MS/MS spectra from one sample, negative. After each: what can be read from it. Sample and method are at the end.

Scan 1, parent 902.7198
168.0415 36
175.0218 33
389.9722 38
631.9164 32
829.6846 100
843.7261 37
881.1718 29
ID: Best ion formula, uncertain: C51H98NO11-. What was isolated is the M+2 isotope of that ion. Observed at 18.4 min. Collision energy 30.

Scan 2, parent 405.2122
59.0139 100 C2H3O2-
64.9735 21
129.0249 22
235.9149 25
269.9566 21
ID: Best ion formula, uncertain: C19H33O9-. A better scan would help confirm this. (p = 0.83) The spectrum may be mixed. Observed at 18.4 min. Collision energy 30.

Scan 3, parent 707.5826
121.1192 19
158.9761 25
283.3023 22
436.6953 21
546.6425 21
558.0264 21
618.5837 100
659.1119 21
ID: Best ion formula, uncertain: C43H79O7-. A better scan would help confirm this. Much of the strong signal is not assigned to this ion. Observed at 18.4 min. Collision energy 30.

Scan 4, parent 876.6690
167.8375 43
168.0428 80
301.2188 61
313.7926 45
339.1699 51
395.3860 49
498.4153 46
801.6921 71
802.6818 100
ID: Tentatively the lipid PE 41:0 (C46H92NO8P, [M+CH3COO]-). Observed at 18.4 min. Collision energy 30.

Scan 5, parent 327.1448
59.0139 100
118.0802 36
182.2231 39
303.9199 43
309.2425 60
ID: Best ion formula, uncertain: C16H23O7-. A better scan would help confirm this. The spectrum may be mixed. Observed at 18.4 min. Collision energy 30.

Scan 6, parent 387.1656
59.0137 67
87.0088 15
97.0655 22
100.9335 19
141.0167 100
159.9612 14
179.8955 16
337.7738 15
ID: Best ion formula, uncertain: C18H27O9-. A better scan would help confirm this. Much of the strong signal is not assigned to this ion. The spectrum may be mixed. Observed at 18.4 min. Collision energy 30.

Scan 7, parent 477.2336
59.0139 100 C2H3O2-
158.9754 30
375.2870 32
409.7518 29
ID: Best ion formula, uncertain: C22H37O11-. (p = 0.85) The spectrum may be mixed. Observed at 18.4 min. Collision energy 30.

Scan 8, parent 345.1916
51.8749 17
57.7590 19
59.0138 100 C2H3O2-
75.8398 22
87.0088 27 C3H3O3-
96.6276 22
119.1860 18
137.5691 21
ID: Best ion formula, uncertain: C17H29O7-. (p = 0.62) The spectrum may be mixed. Observed at 18.4 min. Collision energy 30.

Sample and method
Mass spectrometer: Thermo Orbitrap ID-X Tribrid
Preparation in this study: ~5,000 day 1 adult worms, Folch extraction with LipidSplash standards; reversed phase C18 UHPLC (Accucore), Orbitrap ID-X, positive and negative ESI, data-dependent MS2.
Run type: pooled QC
Method: negative mode lipidomics, C18
Run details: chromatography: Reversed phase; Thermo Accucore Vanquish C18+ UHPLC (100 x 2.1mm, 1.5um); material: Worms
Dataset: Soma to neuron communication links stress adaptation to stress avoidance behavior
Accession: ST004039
